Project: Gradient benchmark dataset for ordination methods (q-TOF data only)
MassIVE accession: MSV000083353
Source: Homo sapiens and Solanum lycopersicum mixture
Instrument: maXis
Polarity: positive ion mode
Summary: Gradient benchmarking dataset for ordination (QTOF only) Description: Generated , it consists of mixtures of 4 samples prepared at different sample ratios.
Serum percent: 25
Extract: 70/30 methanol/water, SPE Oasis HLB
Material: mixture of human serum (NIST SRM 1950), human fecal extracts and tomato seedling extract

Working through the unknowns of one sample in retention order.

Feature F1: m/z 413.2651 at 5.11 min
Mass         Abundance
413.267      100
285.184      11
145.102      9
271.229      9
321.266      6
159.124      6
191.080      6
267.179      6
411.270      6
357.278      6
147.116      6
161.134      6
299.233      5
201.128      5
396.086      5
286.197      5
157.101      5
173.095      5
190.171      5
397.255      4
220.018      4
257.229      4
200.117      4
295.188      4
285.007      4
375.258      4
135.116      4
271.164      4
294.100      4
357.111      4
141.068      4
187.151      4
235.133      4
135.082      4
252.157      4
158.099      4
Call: Tentative composition C24H38NaO4+. This scan alone may not settle the call.

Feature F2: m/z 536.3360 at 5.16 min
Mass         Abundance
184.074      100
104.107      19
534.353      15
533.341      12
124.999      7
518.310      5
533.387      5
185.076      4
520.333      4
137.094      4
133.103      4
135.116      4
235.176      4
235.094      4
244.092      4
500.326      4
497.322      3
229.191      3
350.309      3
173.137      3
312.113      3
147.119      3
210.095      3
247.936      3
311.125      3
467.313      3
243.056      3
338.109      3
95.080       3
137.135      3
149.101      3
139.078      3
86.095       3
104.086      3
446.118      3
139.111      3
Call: A weak lead: PC 18:1, C26H50NO8P, [M+H]+.
Peaks:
184.074 C5H15NO4P+
124.999 C2H6O4P+
104.107 C5H14NO+

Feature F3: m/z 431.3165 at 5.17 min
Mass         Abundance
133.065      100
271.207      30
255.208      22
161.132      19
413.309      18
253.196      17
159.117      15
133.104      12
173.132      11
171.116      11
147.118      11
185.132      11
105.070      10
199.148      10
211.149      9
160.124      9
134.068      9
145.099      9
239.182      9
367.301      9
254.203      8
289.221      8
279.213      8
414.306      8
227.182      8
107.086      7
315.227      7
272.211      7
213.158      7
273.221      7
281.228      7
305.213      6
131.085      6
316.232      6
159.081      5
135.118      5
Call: The ion is C27H43O4+. This scan alone may not settle the call.
Peaks:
367.301 C26H39O+ (CH2O2 + H2O lost)
281.228 C21H29+
273.221 C19H29O+
271.207 C19H27O+
253.196 C19H25+
211.149 C16H19+
199.148 C15H19+
185.132 C14H17+
173.132 C13H17+
161.132 C12H17+
159.117 C12H15+
159.081 C11H11O+
133.065 C9H9O+
107.086 C8H11+
105.070 C8H9+
Possible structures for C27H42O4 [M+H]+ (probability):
1beta-Hydroxycrabbogenin, C=C1CCC2(OC1)OC1CC3C4CCC5CC(O)CC(O)C5(C)C4CCC3(C)C1C2C, p=0.18
none of these, p=0.82

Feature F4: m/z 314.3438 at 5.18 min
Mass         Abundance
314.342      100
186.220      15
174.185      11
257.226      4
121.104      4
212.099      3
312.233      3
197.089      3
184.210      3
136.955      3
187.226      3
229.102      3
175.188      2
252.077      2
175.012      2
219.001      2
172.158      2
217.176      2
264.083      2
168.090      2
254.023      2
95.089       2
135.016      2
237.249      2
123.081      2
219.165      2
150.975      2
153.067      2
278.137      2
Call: The ion is C20H44NO+. This scan alone may not settle the call.

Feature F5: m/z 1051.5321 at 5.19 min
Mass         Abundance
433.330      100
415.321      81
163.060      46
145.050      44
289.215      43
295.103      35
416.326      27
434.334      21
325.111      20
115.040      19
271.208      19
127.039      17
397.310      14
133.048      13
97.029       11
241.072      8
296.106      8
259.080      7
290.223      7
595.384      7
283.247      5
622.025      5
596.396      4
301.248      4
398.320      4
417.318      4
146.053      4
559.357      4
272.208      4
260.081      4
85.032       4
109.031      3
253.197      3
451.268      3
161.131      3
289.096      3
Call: [M+H]+ of C50H82O23; a weak lead is Gitonin, CC1CCC2(OC1)OC1CC3C4CCC5CC(OC6OC(CO)C(OC7OC(CO)C(O)C(OC8OCC(O)C(O)C8O)C7OC7OC(CO)C(O)C(O)C7O)C(O)C6O)C(O)CC5(C)C4CCC3(C)C1C2C or something close to it. Class: Steroids and steroid derivatives.
Peaks:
595.384 C33H55O9+
433.330 C27H45O4+
415.321 C27H43O3+
397.310 C27H41O2+
295.103 C11H19O9+
289.215 C19H29O2+
259.080 C11H15O7+
163.060 C6H11O5+
145.050 C6H9O4+
127.039 C6H7O3+
115.040 C5H7O3+
97.029 C5H5O2+
Possible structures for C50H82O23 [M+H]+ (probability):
Gitonin, CC1CCC2(OC1)OC1CC3C4CCC5CC(OC6OC(CO)C(OC7OC(CO)C(O)C(OC8OCC(O)C(O)C8O)C7OC7OC(CO)C(O)C(O)C7O)C(O)C6O)C(O)CC5(C)C4CCC3(C)C1C2C, p=0.12
none of these, p=0.88

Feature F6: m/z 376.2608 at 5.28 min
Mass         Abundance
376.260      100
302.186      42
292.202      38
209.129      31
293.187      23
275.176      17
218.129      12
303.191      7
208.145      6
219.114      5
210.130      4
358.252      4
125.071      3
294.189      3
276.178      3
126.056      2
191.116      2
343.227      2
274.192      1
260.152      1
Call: [M+H]+ of C21H33N3O3; a weak lead is CC(C)(C)C(=O)Nc1cc(NC(=O)C(C)(C)C)cc(NC(=O)C(C)(C)C)c1 or something close to it. Class: Benzene and substituted derivatives.
Peaks:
376.260 precursor
302.186 C17H24N3O2+ (C4H10O lost)
293.187 C16H25N2O3+ (C5H9N lost)
292.202 C16H26N3O2+ (C5H8O lost)
275.176 C16H23N2O2+
218.129 C12H16N3O+
209.129 C11H17N2O2+
208.145 C11H18N3O+
125.071 C6H9N2O+
Possible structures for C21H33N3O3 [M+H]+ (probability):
CC(C)(C)C(=O)Nc1cc(NC(=O)C(C)(C)C)cc(NC(=O)C(C)(C)C)c1, p=0.41
none of these, p=0.59

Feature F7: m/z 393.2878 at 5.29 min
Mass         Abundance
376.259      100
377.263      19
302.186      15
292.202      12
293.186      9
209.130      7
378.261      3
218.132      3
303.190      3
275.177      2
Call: [M+NH4]+ of C21H33N3O3; a weak lead is CC(C)(C)C(=O)Nc1cc(NC(=O)C(C)(C)C)cc(NC(=O)C(C)(C)C)c1 or something close to it. Class: Benzene and substituted derivatives.
Peaks:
376.259 C21H34N3O3+ (NH3 lost)
302.186 C19H26O3+•
293.186 C16H25N2O3+
292.202 C16H26N3O2+
209.130 C11H17N2O2+
Possible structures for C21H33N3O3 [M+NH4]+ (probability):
CC(C)(C)C(=O)Nc1cc(NC(=O)C(C)(C)C)cc(NC(=O)C(C)(C)C)c1, p=0.39
N-[3,5-bis(2-methylbutanoylamino)phenyl]-2-methylbutanamide, CCC(C)C(=O)Nc1cc(NC(=O)C(C)CC)cc(NC(=O)C(C)CC)c1, p=0.05
none of these, p=0.56

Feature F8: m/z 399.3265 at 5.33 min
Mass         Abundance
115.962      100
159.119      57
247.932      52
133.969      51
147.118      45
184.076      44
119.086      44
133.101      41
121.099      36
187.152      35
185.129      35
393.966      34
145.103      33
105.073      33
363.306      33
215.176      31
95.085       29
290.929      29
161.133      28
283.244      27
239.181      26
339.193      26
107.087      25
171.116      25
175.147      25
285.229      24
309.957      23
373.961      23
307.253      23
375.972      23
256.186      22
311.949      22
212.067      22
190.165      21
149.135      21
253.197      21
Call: Low-mass fragments fit 171.116 C13H15+, 161.133 C12H17+, 147.118 C11H15+, 133.101 C10H13+, 119.086 C9H11+. No confident formula. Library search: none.

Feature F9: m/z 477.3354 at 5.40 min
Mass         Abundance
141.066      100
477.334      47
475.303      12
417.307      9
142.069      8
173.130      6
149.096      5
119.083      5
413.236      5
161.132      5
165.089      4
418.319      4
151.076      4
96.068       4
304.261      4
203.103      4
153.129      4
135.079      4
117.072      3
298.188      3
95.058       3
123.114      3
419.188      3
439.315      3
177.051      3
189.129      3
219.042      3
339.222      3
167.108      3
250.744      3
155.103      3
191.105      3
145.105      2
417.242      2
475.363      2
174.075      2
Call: Tentative composition C27H45N2O5+. This scan alone may not settle the call.
Peaks:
477.334 precursor
161.132 C12H17+
151.076 C9H11O2+
149.096 C10H13O+
141.066 C6H9N2O2+

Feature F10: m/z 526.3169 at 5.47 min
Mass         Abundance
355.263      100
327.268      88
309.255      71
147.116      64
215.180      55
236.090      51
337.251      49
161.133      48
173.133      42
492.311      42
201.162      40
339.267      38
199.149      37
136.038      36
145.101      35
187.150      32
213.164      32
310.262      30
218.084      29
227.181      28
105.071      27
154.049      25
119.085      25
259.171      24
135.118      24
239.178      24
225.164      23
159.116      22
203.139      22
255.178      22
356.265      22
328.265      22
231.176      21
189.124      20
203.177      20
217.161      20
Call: Low-mass fragments fit 173.133 C13H17+, 161.133 C12H17+, 147.116 C11H15+, 145.101 C11H13+, 135.118 C10H15+, 119.085 C9H11+, 105.071 C8H9+. No confident formula. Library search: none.

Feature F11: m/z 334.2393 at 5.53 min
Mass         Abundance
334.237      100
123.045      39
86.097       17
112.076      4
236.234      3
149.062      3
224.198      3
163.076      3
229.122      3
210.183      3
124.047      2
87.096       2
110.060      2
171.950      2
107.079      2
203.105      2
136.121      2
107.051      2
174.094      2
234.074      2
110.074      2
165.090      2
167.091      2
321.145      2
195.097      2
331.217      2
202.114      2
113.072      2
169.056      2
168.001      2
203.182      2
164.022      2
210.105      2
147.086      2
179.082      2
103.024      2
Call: Ion C20H32NO3+, likely [M+H]+ of C20H31NO3; structure open.
Peaks:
334.237 precursor
165.090 C10H13O2+
163.076 C10H11O2+
123.045 C7H7O2+
112.076 C6H10NO+
110.060 C6H8NO+
86.097 C5H12N+

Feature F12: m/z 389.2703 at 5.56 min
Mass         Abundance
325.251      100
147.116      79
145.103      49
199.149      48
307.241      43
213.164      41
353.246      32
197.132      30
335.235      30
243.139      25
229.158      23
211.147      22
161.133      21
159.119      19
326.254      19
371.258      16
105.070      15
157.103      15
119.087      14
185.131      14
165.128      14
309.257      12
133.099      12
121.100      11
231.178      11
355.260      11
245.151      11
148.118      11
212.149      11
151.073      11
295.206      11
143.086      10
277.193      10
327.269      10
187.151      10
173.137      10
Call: [M+H]+ of C24H36O4; a weak lead is 3,12-Diketocholanic acid, CC(CCC(=O)O)C1CCC2C3CCC4CC(=O)CCC4(C)C3CC(=O)C12C or something close to it. Class: Steroids and steroid derivatives.
Peaks:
371.258 C24H35O3+ (H2O lost)
353.246 C24H33O2+ (2 H2O lost)
335.235 C24H31O+ (3 H2O lost)
327.269 C23H35O+ (CH2O3 lost)
325.251 C23H33O+ (CH2O2 + H2O lost)
309.257 C23H33+ (CH4O4 lost)
307.241 C23H31+ (CH6O4 lost)
295.206 C21H27O+ (C3H10O3 lost)
229.158 C16H21O+
213.164 C16H21+
199.149 C15H19+
197.132 C15H17+
165.128 C11H17O+
161.133 C12H17+
147.116 C11H15+
143.086 C11H11+
121.100 C9H13+
105.070 C8H9+
Possible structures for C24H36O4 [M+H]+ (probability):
3,12-Diketocholanic acid, CC(CCC(=O)O)C1CCC2C3CCC4CC(=O)CCC4(C)C3CC(=O)C12C, p=0.40
7,12-Dioxo-5beta-cholan-24-oic acid, CC(CCC(=O)O)C1CCC2C3C(=O)CC4CCCCC4(C)C3CC(=O)C12C, p=0.03
none of these, p=0.57

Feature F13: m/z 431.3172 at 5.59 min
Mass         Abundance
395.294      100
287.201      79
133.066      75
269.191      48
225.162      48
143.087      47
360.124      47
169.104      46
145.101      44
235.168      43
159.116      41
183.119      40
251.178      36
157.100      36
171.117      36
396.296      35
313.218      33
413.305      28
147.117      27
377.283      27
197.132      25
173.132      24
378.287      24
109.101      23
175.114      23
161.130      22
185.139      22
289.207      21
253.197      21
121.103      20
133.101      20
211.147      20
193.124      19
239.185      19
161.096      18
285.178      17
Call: The ion is C27H43O4+. This scan alone may not settle the call.

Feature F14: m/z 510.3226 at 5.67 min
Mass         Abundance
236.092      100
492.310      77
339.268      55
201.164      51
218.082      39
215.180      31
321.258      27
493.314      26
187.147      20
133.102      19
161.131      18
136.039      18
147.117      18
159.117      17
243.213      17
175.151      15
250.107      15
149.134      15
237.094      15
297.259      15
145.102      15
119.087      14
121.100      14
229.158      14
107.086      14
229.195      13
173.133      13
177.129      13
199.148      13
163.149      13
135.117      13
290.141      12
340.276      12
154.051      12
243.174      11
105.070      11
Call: Tentative composition C31H44NO5+.
Peaks:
492.310 C31H42NO4+ (H2O lost)
340.276 C24H36O+•
339.268 C24H35O+
321.258 C24H33+
297.259 C22H33+
250.107 C13H16NO4+
243.174 C17H23O+
236.092 C12H14NO4+
229.195 C17H25+
229.158 C16H21O+
218.082 C12H12NO3+
215.180 C16H23+
201.164 C15H21+
199.148 C15H19+
187.147 C14H19+
173.133 C13H17+
163.149 C12H19+
159.117 C12H15+
147.117 C11H15+
145.102 C11H13+
136.039 C7H6NO2+
135.117 C10H15+
133.102 C10H13+
121.100 C9H13+
107.086 C8H11+
105.070 C8H9+
Possible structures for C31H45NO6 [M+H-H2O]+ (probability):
CC(CCC(=O)Nc1ccc(O)c(C(=O)O)c1)C1CCC2C3CCC4CC(O)CCC4(C)C3CC(O)C12C (in silico), p=0.20
none of these, p=0.80

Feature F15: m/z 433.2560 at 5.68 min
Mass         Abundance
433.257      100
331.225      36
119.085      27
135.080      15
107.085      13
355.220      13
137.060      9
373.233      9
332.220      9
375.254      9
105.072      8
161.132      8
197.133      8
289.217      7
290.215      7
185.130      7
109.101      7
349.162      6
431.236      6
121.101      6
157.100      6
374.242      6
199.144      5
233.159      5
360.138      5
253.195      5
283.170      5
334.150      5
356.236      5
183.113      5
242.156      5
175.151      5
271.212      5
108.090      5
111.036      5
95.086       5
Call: Tentative composition C23H38NaO6+. This scan alone may not settle the call.
Peaks:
433.257 precursor
375.254 C23H35O4+ (H3NaO2 lost)
374.242 C21H35NaO4+•
356.236 C23H32O3+•
349.162 C17H26NaO6+ (C6H12 lost)
331.225 C19H32NaO3+
289.217 C19H29O2+
197.133 C15H17+
161.132 C12H17+
137.060 C8H9O2+
135.080 C9H11O+
121.101 C9H13+
119.085 C9H11+
109.101 C8H13+
107.085 C8H11+
95.086 C7H11+

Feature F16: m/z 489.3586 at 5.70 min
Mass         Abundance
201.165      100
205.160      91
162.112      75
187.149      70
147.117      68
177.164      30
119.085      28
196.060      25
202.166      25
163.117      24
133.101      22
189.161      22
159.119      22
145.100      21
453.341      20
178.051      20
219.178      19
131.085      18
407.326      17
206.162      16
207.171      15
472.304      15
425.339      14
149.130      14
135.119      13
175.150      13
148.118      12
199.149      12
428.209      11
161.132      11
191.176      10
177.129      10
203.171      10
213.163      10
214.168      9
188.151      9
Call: The ion is C30H49O5+. This scan alone may not settle the call.
